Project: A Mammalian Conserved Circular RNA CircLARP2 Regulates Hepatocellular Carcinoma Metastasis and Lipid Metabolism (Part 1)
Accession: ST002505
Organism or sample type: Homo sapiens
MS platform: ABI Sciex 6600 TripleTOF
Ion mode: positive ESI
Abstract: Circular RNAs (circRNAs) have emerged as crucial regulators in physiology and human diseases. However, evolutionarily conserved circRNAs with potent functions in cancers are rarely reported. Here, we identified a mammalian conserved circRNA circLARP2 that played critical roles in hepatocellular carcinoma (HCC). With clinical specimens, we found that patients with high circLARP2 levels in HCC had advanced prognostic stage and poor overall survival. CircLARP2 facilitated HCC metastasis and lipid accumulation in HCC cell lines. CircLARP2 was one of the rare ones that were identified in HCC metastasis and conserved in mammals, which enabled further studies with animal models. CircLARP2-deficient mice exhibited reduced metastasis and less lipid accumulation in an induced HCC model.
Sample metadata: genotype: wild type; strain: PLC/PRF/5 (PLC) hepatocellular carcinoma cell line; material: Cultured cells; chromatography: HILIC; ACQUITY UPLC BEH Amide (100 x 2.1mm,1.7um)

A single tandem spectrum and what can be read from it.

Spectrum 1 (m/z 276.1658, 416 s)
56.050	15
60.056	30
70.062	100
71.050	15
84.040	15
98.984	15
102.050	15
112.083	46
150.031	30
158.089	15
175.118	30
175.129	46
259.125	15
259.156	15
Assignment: By mass alone: 71.050 C4H7O+, 56.050 C3H6N+.
